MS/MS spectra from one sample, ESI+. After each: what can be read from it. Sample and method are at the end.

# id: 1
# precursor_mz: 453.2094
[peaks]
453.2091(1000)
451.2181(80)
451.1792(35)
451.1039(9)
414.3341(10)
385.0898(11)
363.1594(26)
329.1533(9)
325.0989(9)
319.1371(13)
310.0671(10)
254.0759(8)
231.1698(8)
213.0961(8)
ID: Tentative composition C24H31F2O6+. A better scan would help confirm this. Eluted at 2.7 min.

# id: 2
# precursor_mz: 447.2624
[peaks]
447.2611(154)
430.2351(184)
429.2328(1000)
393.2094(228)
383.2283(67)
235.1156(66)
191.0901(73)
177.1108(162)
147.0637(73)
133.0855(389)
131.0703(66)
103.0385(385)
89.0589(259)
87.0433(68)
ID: By mass alone: 131.0703 C6H11O3+, 103.0385 C4H7O3+, 89.0589 C4H9O2+, 87.0433 C4H7O2+. Commonly read as 89.0589 (polyethylene glycol unit), though other structures fit. Eluted at 2.7 min.

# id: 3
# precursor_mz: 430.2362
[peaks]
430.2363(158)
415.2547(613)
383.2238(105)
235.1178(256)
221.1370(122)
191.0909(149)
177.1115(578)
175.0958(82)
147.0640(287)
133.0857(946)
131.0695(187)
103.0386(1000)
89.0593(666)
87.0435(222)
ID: By mass alone: 133.0857 C6H13O3+, 103.0386 C4H7O3+, 89.0593 C4H9O2+, 87.0435 C4H7O2+. Commonly read as 133.0857 (polyethylene glycol unit), 89.0593 (polyethylene glycol unit), though other structures fit. Eluted at 2.7 min.

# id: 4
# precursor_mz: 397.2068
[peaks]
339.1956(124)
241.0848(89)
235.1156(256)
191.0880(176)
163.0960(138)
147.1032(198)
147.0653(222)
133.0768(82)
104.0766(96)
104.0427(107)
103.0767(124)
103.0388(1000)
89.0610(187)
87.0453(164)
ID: Tentative composition C17H33O10+. Estimated probability 0.78. Eluted at 2.7 min.
Peaks:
m/z 163.0960 C7H15O4+
m/z 147.0653 C6H11O4+
m/z 103.0388 C4H7O3+
Ranked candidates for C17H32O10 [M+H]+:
COC(=O)CCOCCOCCOCCOCCOCCOCCC(=O)O: 0.15
CCOC(=O)CCOCCOCCOCCOCCOCCOCC(=O)O: 0.04
none of these: 0.81

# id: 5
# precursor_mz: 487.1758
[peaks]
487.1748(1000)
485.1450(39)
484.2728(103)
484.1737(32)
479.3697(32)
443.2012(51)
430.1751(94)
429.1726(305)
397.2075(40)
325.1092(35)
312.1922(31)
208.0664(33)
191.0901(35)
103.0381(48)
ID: By mass alone: 103.0381 C4H7O3+. Eluted at 2.8 min.

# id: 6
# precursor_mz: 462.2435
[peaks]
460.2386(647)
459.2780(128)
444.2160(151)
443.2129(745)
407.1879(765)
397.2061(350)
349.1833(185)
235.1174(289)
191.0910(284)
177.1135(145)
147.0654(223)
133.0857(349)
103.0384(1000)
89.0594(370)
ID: By mass alone: 133.0857 C6H13O3+, 103.0384 C4H7O3+, 89.0594 C4H9O2+. Commonly read as 133.0857 (polyethylene glycol unit), 89.0594 (polyethylene glycol unit), though other structures fit. Eluted at 2.8 min.

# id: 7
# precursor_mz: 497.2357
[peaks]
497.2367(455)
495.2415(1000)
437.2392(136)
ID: Tentative composition C20H42KO11+. This ion alone may not settle the call. Some main peaks are unassigned, so the spectrum may be mixed. Eluted at 2.8 min.

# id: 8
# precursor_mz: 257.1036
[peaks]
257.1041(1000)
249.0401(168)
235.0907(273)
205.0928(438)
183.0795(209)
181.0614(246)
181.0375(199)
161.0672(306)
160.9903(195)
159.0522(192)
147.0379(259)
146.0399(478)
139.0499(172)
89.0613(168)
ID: By mass alone: 139.0499 C6H7N2O2+. Eluted at 2.8 min.

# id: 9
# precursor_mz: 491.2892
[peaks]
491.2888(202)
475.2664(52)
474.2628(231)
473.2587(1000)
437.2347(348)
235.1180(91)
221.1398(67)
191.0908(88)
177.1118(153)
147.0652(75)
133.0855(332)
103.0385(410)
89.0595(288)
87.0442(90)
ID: Tentative composition C28H44O5P+. This spectrum alone may not be enough to confirm it. Eluted at 2.8 min.

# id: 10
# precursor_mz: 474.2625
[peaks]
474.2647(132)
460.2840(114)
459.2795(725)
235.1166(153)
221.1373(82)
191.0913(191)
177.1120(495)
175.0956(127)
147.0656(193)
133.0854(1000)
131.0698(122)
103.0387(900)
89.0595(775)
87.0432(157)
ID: By mass alone: 103.0387 C4H7O3+, 89.0595 C4H9O2+, 87.0432 C4H7O2+. Commonly read as 89.0595 (polyethylene glycol unit), though other structures fit. Candidate ion formulas, none certain: C23H41NO7P+ 0.35. Eluted at 2.8 min.

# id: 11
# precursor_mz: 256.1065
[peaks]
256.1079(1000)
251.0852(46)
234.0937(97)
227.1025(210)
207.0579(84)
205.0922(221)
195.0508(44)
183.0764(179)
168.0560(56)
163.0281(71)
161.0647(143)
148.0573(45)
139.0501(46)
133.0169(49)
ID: By mass alone: 139.0501 C6H7N2O2+. Eluted at 2.8 min.

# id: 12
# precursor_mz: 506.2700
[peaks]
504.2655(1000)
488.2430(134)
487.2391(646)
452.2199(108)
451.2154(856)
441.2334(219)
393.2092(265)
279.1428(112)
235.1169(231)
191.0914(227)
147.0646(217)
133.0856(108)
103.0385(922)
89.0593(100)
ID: By mass alone: 133.0856 C6H13O3+, 103.0385 C4H7O3+, 89.0593 C4H9O2+. Eluted at 2.8 min.

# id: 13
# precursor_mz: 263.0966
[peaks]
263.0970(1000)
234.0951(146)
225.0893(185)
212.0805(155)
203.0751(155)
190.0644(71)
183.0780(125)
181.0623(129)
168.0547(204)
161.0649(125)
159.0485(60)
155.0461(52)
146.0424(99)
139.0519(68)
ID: Mass differences fit C2H4O2 to 203.0751. Eluted at 2.9 min.

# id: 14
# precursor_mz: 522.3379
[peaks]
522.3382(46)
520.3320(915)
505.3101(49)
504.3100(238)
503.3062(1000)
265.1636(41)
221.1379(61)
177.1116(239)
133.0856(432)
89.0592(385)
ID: By mass alone: 133.0856 C6H13O3+, 89.0592 C4H9O2+. Commonly read as 133.0856 (polyethylene glycol unit), 89.0592 (polyethylene glycol unit), though other structures fit. Eluted at 2.9 min.

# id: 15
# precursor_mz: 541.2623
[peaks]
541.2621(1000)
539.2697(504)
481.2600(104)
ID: Tentative composition C22H46KO12+. A better scan would help confirm this. Eluted at 2.9 min.

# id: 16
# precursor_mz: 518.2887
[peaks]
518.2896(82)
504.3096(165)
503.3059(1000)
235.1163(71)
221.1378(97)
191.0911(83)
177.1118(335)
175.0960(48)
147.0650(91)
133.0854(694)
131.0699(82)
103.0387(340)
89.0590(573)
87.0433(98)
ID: By mass alone: 103.0387 C4H7O3+, 89.0590 C4H9O2+, 87.0433 C4H7O2+. Commonly read as 89.0590 (polyethylene glycol unit), though other structures fit. Eluted at 2.9 min.

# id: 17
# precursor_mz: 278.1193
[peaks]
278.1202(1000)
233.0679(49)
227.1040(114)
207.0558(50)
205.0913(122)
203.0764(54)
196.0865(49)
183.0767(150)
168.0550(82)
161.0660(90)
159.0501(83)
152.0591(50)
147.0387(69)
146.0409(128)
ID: Not annotated. Eluted at 2.9 min.

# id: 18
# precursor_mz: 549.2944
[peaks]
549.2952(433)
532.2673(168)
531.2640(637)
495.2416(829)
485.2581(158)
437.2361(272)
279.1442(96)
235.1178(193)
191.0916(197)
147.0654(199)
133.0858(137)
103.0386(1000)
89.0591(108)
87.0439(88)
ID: By mass alone: 133.0858 C6H13O3+, 103.0386 C4H7O3+, 89.0591 C4H9O2+, 87.0439 C4H7O2+. Eluted at 2.9 min.

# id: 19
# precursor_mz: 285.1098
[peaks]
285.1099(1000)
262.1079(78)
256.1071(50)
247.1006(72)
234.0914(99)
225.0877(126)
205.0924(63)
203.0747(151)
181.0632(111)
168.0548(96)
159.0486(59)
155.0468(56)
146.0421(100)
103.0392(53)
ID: Tentative composition C15H18NaO4+. A better scan would help confirm this. Eluted at 2.9 min.

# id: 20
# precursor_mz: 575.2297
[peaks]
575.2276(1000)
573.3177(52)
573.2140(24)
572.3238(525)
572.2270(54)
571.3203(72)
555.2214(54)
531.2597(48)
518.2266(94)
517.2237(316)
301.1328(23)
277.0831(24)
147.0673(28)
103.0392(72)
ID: Mass differences fit HF to 555.2214. By mass alone: 103.0392 C4H7O3+. Eluted at 2.9 min.

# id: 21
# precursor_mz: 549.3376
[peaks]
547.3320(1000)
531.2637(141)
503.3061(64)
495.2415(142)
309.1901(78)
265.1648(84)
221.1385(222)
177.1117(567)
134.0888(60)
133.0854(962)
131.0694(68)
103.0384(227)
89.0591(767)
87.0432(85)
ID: By mass alone: 103.0384 C4H7O3+, 89.0591 C4H9O2+, 87.0432 C4H7O2+. Commonly read as 89.0591 (polyethylene glycol unit), though other structures fit. Eluted at 3.0 min.

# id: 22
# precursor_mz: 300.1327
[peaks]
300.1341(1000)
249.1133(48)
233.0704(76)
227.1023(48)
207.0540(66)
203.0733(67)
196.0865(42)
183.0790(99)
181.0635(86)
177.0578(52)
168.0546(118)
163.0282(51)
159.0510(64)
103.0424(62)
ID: Tentative composition C16H18N3O3+. A better scan would help confirm this. Estimated probability 0.81. Eluted at 3.0 min.
Peaks:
m/z 300.1341 precursor
m/z 233.0704 C15H9N2O+ (loss of CH9NO2)
m/z 207.0540 C13H7N2O+ (loss of C3H11NO2)
m/z 203.0733 C15H9N+•
m/z 196.0865 C12H10N3+
m/z 183.0790 C11H9N3+•
m/z 181.0635 C13H9O+
m/z 177.0578 C13H7N+•
m/z 168.0546 C10H6N3+
m/z 103.0424 C7H5N+•

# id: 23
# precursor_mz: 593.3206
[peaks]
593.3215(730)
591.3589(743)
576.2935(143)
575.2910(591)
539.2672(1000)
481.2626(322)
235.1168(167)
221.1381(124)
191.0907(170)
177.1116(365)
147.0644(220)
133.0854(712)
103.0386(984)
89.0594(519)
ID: By mass alone: 103.0386 C4H7O3+, 89.0594 C4H9O2+. Commonly read as 89.0594 (polyethylene glycol unit), though other structures fit. Eluted at 3.0 min.

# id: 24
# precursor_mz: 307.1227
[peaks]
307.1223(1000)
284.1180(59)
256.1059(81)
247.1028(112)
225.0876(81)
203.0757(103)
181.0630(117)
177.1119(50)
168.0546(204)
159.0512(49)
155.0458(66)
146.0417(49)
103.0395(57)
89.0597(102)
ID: By mass alone: 103.0395 C4H7O3+, 89.0597 C4H9O2+. Commonly read as 89.0597 (polyethylene glycol unit), though other structures fit. Eluted at 3.0 min.

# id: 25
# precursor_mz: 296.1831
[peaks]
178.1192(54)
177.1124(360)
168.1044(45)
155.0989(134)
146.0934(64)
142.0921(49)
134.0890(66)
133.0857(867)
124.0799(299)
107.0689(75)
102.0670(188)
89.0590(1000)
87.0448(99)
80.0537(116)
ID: By mass alone: 133.0857 C6H13O3+, 89.0590 C4H9O2+. Commonly read as 133.0857 (polyethylene glycol unit), 89.0590 (polyethylene glycol unit), though other structures fit. Eluted at 3.0 min.

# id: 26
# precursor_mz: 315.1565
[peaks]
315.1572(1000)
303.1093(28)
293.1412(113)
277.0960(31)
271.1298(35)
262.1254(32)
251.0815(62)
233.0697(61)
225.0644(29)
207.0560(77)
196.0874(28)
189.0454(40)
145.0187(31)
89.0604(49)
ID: No annotation. Eluted at 3.0 min.

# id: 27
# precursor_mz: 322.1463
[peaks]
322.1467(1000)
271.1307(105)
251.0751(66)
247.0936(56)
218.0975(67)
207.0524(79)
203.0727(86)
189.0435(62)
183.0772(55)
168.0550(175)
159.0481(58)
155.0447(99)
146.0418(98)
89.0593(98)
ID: By mass alone: 155.0447 C6H7N2O3+, 89.0593 C4H9O2+. Commonly read as 89.0593 (polyethylene glycol unit), though other structures fit. Eluted at 3.1 min.

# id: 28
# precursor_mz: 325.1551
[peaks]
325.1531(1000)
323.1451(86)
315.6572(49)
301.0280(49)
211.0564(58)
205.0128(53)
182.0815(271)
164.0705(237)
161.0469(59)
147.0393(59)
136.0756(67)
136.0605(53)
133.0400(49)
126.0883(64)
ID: Tentative composition C19H21N2O3+. Eluted at 3.1 min.

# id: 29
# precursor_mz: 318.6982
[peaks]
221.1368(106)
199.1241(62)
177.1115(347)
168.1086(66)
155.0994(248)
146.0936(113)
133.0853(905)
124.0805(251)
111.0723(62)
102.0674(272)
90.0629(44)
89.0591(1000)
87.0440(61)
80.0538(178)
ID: By mass alone: 89.0591 C4H9O2+, 87.0440 C4H7O2+. Commonly read as 89.0591 (polyethylene glycol unit), though other structures fit. Eluted at 3.1 min.

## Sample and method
Sample origin: Homo sapiens
Instrument: maXis
Study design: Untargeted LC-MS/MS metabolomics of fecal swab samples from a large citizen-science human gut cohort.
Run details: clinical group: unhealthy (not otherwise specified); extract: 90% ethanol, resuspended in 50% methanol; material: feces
Project: AmericanGut3K dataset
